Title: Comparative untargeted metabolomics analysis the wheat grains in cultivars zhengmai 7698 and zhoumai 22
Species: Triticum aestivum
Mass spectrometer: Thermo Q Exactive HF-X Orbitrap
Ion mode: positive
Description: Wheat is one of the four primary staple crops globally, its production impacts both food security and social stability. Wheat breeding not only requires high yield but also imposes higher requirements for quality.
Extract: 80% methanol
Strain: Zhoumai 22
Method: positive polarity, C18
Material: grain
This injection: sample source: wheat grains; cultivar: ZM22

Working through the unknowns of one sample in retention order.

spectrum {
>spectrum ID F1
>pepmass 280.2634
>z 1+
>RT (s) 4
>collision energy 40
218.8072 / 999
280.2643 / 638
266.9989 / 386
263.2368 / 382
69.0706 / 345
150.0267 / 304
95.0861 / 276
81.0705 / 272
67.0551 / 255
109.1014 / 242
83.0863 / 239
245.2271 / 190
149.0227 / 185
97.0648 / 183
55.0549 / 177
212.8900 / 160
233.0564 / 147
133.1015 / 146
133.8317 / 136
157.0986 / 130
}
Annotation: The ion is C18H34NO+.
Annotated peaks: 55.0549: C4H7+; 67.0551: C5H7+; 69.0706: C5H9+; 81.0705: C6H9+; 83.0863: C6H11+; 95.0861: C7H11+; 97.0648: C6H9O+; 109.1014: C8H13+; 133.1015: C10H13+; 245.2271: C18H29+ (loss of H2O + NH3); 263.2368: C18H31O+ (loss of NH3); 280.2643: precursor

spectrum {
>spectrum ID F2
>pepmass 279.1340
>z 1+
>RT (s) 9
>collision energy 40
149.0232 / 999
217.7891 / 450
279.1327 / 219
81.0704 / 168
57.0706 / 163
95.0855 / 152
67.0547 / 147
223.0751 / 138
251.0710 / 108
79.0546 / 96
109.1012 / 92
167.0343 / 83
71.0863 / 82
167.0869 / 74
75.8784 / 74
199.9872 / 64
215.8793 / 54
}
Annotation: Tentative composition C14H19N2O4+. Another ion of the same compound would help confirm this. The spectrum may be mixed.
Annotated peaks: 57.0706: C4H9+; 67.0547: C5H7+; 71.0863: C5H11+; 79.0546: C6H7+; 81.0704: C6H9+; 95.0855: C7H11+; 109.1012: C8H13+; 149.0232: C8H5O3+; 167.0343: C8H7O4+; 167.0869: C13H11+; 279.1327: precursor

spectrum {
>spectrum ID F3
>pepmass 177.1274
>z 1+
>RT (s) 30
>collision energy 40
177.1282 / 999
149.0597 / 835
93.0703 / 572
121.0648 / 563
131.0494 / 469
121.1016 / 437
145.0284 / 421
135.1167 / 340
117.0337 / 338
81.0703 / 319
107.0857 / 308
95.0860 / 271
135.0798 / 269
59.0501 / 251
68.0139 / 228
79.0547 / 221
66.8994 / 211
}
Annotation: Tentative composition C12H17O+. The spectrum may be mixed.
Annotated peaks: 59.0501: C3H7O+; 79.0547: C6H7+ (loss of C6H10O); 81.0703: C6H9+ (loss of C6H8O); 93.0703: C7H9+ (loss of C5H8O); 95.0860: C7H11+ (loss of C5H6O); 107.0857: C8H11+ (loss of C4H6O); 121.0648: C8H9O+ (loss of C4H8); 121.1016: C9H13+ (loss of C3H4O); 135.1167: C10H15+ (loss of C2H2O); 177.1282: precursor

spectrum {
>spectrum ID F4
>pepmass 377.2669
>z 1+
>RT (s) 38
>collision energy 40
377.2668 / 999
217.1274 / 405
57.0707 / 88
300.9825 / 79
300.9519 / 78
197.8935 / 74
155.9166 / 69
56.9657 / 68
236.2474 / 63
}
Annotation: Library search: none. No confident formula. Mass differences fit C2H8NO4P to 236.2474. Low-mass fragments fit 57.0707 C4H9+.

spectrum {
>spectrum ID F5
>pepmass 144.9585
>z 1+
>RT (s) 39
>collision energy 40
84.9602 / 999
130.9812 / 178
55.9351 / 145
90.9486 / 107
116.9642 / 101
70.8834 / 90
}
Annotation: Reads as inorganic or metal-containing ion. The spectrum may be mixed.

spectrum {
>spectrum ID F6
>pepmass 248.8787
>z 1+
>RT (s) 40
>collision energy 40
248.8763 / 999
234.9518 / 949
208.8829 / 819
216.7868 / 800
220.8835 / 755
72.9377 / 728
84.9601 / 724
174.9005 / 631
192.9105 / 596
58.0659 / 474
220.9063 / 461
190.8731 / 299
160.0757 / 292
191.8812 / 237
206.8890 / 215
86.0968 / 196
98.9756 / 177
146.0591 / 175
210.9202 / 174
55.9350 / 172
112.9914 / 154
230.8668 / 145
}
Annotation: Reads as inorganic or metal-containing ion. The spectrum may be mixed.

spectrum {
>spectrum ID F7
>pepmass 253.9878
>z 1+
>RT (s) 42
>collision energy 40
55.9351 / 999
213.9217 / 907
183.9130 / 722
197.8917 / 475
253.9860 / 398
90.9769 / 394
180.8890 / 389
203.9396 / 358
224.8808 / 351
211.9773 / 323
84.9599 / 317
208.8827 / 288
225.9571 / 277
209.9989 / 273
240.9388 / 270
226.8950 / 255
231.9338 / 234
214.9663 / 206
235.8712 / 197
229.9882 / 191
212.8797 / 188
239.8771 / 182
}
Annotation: Reads as inorganic or metal-containing ion. The spectrum may be mixed.

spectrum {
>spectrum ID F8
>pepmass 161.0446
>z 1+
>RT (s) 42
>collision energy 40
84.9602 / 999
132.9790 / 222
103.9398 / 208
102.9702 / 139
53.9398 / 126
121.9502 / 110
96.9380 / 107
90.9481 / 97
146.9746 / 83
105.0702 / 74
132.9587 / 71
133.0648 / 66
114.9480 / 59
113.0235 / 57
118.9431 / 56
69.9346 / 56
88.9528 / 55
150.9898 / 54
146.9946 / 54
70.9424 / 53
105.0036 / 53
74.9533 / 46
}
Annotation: Tentative composition C6H9O5+. This spectrum alone may not be enough to confirm it. Some main peaks are unassigned, so the spectrum may be mixed. The spectrum may be mixed.

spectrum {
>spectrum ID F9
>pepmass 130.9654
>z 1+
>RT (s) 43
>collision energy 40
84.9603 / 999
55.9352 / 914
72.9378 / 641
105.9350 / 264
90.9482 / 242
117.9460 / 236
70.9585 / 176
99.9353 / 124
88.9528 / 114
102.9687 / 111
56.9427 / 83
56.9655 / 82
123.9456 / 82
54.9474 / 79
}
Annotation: Reads as inorganic or metal-containing ion. The spectrum may be mixed.

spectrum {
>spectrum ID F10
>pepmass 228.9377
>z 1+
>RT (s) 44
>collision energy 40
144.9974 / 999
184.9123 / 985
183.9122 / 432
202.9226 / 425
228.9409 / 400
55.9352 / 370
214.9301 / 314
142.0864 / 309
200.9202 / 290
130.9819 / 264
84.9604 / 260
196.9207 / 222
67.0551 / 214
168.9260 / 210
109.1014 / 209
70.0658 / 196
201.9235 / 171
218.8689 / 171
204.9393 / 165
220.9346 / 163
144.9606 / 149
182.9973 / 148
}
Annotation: Reads as inorganic or metal-containing ion. The spectrum may be mixed.

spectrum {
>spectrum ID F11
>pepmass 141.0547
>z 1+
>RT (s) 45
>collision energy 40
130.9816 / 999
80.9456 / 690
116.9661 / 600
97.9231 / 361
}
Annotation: The ion is C7H9O3+. Possibly formed in the source. Some main peaks are unassigned, so the spectrum may be mixed. The spectrum may be mixed.

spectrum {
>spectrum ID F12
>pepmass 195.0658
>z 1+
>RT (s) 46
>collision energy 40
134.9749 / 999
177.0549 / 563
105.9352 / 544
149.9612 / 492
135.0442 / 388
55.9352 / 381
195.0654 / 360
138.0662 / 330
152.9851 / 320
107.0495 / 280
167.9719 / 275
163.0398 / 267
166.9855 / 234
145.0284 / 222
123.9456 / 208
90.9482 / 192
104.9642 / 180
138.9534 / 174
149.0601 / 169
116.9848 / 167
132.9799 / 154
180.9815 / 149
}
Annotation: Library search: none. No confident formula. Mass differences fit H2O to 177.0549, C2H4O2 to 135.0442. Low-mass fragments fit 138.0662 C6H8N3O+, 107.0495 C7H7O+. The spectrum may be mixed.

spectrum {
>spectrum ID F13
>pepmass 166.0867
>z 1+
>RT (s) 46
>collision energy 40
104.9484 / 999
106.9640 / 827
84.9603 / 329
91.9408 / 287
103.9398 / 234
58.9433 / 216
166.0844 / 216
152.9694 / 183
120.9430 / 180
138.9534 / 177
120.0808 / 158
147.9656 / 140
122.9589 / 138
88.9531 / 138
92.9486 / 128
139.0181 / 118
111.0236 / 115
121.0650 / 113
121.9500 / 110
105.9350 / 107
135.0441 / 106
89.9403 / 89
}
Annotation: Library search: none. No confident formula. Low-mass fragments fit 121.0650 C8H9O+, 120.0808 C8H10N+. Possible markers: 120.0808 (phenylalanine immonium). The spectrum may be mixed.

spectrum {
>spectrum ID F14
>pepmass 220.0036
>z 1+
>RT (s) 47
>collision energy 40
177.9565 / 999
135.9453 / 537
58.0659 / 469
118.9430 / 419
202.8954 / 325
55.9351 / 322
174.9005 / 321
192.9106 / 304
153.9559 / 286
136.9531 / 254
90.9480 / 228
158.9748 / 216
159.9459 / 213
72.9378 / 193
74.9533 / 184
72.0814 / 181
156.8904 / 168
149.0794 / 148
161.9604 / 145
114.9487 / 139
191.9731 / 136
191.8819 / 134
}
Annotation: Reads as inorganic or metal-containing ion. The spectrum may be mixed.

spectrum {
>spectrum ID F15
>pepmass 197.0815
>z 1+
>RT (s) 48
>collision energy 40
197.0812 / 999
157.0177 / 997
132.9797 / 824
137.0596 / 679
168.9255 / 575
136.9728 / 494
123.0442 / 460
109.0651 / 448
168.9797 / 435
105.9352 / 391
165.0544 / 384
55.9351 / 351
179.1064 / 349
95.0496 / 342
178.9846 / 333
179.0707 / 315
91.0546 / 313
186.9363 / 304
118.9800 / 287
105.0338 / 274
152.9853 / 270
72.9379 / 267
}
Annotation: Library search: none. No confident formula. Mass differences fit H2O to 179.0707, C2H4O2 to 137.0596. Low-mass fragments fit 123.0442 C7H7O2+, 109.0651 C7H9O+, 95.0496 C6H7O+, 91.0546 C7H7+. Possible markers: 91.0546 (benzyl or tropylium). The spectrum may be mixed.

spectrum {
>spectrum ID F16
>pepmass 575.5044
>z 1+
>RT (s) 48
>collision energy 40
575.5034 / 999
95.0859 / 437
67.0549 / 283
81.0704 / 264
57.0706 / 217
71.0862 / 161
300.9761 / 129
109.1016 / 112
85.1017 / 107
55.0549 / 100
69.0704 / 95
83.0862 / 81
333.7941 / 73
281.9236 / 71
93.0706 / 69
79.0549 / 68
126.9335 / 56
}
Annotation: C37H67O4+; most likely C37H68O5 as [M+H-H2O]+. No structure assigned.
Annotated peaks: 55.0549: C4H7+; 57.0706: C4H9+; 67.0549: C5H7+; 69.0704: C5H9+; 71.0862: C5H11+; 79.0549: C6H7+; 81.0704: C6H9+; 83.0862: C6H11+; 85.1017: C6H13+; 93.0706: C7H9+; 95.0859: C7H11+; 109.1016: C8H13+; 575.5034: precursor

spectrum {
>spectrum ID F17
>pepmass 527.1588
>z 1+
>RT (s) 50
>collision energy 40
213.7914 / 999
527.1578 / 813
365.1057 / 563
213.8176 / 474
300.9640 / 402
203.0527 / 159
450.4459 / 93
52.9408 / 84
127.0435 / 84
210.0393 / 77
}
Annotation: C18H32NaO16+; most likely C18H32O16 as [M+Na]+. No structure assigned.

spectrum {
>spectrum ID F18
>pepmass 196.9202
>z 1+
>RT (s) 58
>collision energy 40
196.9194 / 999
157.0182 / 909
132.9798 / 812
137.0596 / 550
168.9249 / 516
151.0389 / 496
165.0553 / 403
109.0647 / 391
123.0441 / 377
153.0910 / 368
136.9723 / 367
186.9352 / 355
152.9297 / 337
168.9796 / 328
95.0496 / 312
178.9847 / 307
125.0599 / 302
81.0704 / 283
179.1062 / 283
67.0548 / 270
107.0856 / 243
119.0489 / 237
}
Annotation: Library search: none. No confident formula. Mass differences fit CO to 168.9249, CO2 to 152.9297. The spectrum may be mixed.

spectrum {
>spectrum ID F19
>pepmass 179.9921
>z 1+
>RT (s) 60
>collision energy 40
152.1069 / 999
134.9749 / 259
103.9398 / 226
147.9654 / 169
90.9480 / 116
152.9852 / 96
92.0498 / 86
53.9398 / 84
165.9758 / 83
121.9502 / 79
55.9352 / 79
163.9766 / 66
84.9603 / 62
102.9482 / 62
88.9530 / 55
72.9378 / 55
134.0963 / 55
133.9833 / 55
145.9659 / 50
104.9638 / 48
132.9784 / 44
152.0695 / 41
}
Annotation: Reads as inorganic or metal-containing ion. The spectrum may be mixed.

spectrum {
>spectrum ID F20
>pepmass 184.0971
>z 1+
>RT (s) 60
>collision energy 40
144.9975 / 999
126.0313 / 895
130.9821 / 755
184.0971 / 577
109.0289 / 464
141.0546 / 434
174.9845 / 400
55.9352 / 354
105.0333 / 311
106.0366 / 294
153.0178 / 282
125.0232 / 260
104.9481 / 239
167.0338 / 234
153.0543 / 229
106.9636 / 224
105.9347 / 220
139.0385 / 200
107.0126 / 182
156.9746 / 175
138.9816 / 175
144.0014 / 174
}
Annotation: Tentative composition C9H14NO3+. The spectrum may be mixed.

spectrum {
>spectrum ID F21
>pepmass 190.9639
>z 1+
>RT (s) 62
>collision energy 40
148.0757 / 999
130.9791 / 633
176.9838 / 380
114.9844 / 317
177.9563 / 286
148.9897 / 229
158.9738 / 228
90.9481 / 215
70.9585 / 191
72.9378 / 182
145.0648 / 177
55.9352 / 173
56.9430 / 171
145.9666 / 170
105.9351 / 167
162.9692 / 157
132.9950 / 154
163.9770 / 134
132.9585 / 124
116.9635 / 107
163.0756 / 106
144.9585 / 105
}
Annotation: Reads as inorganic or metal-containing ion. The spectrum may be mixed.

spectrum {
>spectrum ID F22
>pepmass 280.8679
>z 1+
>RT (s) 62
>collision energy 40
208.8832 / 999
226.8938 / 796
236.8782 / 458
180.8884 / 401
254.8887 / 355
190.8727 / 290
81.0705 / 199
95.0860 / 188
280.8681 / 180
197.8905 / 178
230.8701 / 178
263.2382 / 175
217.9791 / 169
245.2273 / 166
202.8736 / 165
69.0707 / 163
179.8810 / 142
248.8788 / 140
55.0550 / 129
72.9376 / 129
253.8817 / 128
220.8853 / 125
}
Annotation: Reads as inorganic or metal-containing ion. The spectrum may be mixed.
